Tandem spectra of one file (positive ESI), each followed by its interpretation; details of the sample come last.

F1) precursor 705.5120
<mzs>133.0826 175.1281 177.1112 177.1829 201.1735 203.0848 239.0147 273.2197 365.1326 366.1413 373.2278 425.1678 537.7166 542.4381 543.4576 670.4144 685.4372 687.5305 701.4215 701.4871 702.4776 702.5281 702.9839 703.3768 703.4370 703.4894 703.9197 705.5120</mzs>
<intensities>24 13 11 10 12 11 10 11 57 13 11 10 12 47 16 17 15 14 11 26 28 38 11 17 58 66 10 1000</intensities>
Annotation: Tentative composition C36H74NaO11+. This ion alone may not settle the call. It comes off at 338 s.

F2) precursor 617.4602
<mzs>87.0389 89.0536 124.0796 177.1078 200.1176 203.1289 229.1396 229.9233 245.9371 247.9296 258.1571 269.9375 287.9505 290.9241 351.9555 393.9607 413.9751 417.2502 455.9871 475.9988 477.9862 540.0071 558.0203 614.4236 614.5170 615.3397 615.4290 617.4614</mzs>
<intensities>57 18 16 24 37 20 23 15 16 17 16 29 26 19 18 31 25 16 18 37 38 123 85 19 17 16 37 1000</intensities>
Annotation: Ion formula C32H66NaO9+; adduct and structure open. This ion alone may not settle the call. It comes off at 339 s.

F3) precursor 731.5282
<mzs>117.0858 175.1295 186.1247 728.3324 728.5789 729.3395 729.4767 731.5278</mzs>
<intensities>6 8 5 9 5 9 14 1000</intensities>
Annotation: Tentative composition C38H76NaO11+. This ion alone may not settle the call. It comes off at 340 s.

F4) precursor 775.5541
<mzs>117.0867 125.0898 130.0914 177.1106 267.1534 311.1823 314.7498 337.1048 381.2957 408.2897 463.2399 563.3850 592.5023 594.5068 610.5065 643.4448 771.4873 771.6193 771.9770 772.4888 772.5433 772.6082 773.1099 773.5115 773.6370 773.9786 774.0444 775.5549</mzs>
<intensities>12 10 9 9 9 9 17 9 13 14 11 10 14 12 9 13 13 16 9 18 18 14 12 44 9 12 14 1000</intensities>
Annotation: Tentative composition C45H77NO7P+. What was isolated is the M+1 isotope of that ion. It comes off at 340 s.

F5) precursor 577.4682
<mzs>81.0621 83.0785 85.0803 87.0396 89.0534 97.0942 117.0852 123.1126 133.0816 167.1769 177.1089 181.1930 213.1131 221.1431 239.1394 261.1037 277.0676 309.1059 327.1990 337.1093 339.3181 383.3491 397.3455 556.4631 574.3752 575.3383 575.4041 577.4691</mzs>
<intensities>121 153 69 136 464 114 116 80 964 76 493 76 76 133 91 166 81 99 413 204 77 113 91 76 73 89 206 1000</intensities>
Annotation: Tentative composition C32H65O8+. Much of the strong signal is not assigned to this ion. It comes off at 343 s.

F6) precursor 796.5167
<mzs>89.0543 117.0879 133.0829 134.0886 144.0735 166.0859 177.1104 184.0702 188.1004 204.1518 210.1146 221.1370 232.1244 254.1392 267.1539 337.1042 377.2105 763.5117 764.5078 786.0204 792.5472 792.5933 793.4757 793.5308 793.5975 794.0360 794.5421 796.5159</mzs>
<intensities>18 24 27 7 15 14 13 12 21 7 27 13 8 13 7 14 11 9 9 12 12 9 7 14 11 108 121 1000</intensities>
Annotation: Tentative composition C45H76NNaO7P+. This ion alone may not settle the call. It comes off at 345 s.

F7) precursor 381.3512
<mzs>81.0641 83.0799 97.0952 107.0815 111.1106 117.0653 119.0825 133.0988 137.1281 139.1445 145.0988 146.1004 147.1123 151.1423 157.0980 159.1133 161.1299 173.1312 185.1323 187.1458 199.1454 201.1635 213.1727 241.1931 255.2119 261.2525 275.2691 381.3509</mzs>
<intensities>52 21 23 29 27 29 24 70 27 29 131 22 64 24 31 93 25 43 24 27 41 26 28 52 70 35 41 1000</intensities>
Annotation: Ion formula C28H45+; adduct and structure open. It comes off at 350 s.

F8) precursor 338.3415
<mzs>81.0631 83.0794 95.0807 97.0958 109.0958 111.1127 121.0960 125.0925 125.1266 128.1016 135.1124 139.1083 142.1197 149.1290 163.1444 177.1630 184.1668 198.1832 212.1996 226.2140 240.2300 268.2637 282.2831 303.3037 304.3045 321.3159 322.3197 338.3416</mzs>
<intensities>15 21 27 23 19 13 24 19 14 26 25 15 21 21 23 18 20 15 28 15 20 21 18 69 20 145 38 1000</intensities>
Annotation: Ion formula C22H44NO+; adduct and structure open. A better scan would help confirm this. It comes off at 355 s.

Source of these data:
Sample origin: Homo sapiens
Acquired on: maXis
Study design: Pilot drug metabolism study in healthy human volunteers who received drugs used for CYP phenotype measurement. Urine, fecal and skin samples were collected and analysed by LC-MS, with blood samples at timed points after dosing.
Material: skin
Clinical group: healthy
Title: DrugMetabolism
Accession: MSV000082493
